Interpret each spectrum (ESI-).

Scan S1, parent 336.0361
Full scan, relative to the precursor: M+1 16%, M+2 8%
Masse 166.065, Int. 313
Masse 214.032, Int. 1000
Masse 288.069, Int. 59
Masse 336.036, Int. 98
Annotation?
Ranked ion formulas (unconfirmed): C15H14NO4S2- (score 0.37, explains 89%). Elutes at 2.1 min. Collision energy 35.

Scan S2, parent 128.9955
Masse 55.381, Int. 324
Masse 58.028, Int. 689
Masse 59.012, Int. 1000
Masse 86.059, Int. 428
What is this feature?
Ion formula probably CH6O5P-. Possibly formed in the source. Some main peaks are unassigned, so the spectrum may be mixed. The spectrum may be mixed. Elutes at 6.4 min. Collision energy 35.

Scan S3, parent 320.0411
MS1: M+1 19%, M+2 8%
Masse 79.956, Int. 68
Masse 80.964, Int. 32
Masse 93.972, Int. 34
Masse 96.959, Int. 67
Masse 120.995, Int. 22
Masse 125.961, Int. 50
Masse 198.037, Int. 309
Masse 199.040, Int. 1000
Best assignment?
Ion formula probably C15H14NO3S2-. This scan alone may not settle the call. Elutes at 1.8 min. Collision energy 35.
Possible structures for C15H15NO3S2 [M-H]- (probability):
  3-phenothiazin-10-ylpropane-1-sulfonic acid, O=S(=O)(O)CCCN1c2ccccc2Sc2ccccc21 (28%)
  1-phenothiazin-10-ylpropane-1-sulfonic acid, CCC(N1c2ccccc2Sc2ccccc21)S(=O)(=O)O (3%)
  C=C1Sc2ccc3ccccc3c2N1CCCS(=O)(=O)O (3%)
  other (66%)

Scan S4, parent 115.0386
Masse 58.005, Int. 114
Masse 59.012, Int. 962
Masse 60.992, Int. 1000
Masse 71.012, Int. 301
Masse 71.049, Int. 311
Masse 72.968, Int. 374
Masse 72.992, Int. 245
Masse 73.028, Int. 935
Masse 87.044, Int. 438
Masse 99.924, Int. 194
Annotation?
Losses from the precursor: CO to 87.044, C2H2O to 73.028, CO2 to 71.049. The spectrum may be mixed. Elutes at 3.8 min. Collision energy 35.

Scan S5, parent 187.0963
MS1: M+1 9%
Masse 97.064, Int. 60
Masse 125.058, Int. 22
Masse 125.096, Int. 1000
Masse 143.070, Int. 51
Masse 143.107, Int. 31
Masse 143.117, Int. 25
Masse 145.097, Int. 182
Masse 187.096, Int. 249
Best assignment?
Ion formula probably C9H15O4-. This spectrum alone may not be enough to confirm it. Elutes at 6.0 min. Collision energy 35.

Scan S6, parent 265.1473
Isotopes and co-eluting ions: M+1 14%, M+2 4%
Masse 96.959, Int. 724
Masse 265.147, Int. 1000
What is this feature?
Ion formula probably C12H25O4S-. Elutes at 1.4 min. Collision energy 35.

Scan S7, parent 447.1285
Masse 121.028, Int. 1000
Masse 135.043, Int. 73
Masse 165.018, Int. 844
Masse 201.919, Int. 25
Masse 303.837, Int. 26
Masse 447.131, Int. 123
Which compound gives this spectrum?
Ranked ion formulas (unconfirmed): C20H22F3O8- (score 0.13, explains 87%). Elutes at 2.6 min. Collision energy 35.

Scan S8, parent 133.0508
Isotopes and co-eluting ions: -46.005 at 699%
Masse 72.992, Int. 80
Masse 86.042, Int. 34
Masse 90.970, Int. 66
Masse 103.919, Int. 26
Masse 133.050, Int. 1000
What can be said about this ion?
Ion formula probably C5H9O4-. Elutes at 2.9 min. Collision energy 35.

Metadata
Organism: Mus musculus
Mass spectrometer: Thermo Q Exactive Orbitrap
Run details: treatment: 13C-glucose infusion of dam for 3 hours; time: embryonic day 12; material: fetal heart; health: diabetic pregnancy (hyperglycemic); genotype: Akita diabetic dam
Project: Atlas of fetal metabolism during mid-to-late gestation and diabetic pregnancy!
